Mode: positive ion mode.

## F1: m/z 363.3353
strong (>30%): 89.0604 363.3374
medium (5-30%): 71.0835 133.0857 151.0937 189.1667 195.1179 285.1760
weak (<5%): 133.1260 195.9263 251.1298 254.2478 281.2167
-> Composition C21H44N2NaO+; not identified further. This ion alone may not settle the call. RT 17.3 min.

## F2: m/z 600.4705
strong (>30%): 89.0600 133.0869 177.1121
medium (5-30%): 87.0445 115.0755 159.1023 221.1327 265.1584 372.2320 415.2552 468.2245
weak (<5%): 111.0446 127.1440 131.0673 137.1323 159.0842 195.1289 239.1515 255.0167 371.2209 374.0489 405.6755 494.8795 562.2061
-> Likely Polidocanol, CCCCCCCCCCCCOCCOCCOCCOCCOCCOCCOCCOCCOCCO or a close isomer (C30H62O10, [M+NH4]+). Likely class: Organooxygen compounds. RT 17.3 min.
Candidates for C30H62O10 [M+NH4]+, with the chance of each: Polidocanol, CCCCCCCCCCCCOCCOCCOCCOCCOCCOCCOCCOCCOCCO: 0.83 | something else: 0.17

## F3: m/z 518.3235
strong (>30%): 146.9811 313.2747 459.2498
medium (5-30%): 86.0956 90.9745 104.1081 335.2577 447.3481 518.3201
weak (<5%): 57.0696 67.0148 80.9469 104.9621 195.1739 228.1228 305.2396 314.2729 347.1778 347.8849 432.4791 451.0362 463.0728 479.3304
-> Mass differences fit C3H9N to 459.2498. Tentatively the lipid LPC 16:0 (C24H50NO7P, [M+Na]+). RT 17.4 min.

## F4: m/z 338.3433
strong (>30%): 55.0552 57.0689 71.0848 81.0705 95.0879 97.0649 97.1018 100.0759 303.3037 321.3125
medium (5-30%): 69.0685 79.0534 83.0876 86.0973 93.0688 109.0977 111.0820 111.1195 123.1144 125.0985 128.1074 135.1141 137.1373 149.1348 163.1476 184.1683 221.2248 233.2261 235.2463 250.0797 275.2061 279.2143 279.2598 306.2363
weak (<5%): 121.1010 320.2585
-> Candidate ion formulas, none certain: C22H44NO+, score 0.77. Top candidate: [M+H]+ of C22H43NO. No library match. RT 17.4 min.

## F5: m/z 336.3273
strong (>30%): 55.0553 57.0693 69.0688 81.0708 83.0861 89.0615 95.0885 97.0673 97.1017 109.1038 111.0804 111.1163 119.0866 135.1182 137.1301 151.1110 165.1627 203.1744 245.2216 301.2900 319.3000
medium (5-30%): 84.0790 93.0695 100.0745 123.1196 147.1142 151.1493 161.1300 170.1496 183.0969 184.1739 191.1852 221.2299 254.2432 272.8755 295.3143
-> Mass differences fit NH3 to 319.3000, H2O + NH3 to 301.2900. Ion formula probably C22H42NO+. RT 17.5 min.

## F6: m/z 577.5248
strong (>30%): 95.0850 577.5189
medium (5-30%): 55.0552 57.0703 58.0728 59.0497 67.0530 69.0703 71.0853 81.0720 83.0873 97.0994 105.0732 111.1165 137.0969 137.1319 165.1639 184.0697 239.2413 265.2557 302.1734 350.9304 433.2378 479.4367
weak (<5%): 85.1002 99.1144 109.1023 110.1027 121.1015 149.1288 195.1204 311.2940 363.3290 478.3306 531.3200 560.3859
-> Ion formula probably C37H69O4+. RT 17.5 min.

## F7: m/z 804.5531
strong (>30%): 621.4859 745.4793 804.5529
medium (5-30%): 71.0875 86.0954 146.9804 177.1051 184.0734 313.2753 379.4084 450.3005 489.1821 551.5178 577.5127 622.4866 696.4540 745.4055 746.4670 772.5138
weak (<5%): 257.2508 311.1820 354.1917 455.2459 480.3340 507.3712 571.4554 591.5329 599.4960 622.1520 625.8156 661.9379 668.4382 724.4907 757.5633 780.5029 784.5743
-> Mass differences fit C3H9N to 745.4793. C44H80NNaO8P+; most likely C44H80NO8P as [M+Na]+. No structure assigned. RT 17.5 min.

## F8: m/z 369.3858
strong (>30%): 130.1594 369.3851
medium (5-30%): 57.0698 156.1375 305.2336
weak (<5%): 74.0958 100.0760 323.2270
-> C23H49N2O+; most likely C23H48N2O as [M+H]+. No structure assigned. Likely class: Organic carbonic acids and derivatives. RT 17.6 min.
Candidates for C23H48N2O [M+H]+, with the chance of each: CCCCCCCCCCCCCCNC(=O)N(CCCC)CCCC (in silico): 0.14 | something else: 0.86

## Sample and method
Organism: Mus musculus
Mass spectrometer: 6545 Q-TOF LC/MS
Preparation in this study: BALF extracted with chloroform-methanol-water (1:3:1); LC-MS/MS on Agilent 6545 Q-TOF, Poroshell 120 SB-C18 column (2.1 x 100 mm, 2.7 um), positive electrospray.
This injection: latitude and longitude as deposited: 40.00 N, 83.02 W; health: ARDS (acute respiratory distress syndrome); material: bronchoalveolar lavage fluid; extract: chloroform-methanol-water (1:3:1); treatment: IL-4 engineered extracellular vesicles
Title: Untargeted metabolomics of mice BALF (treatment of ARDS with EVs)
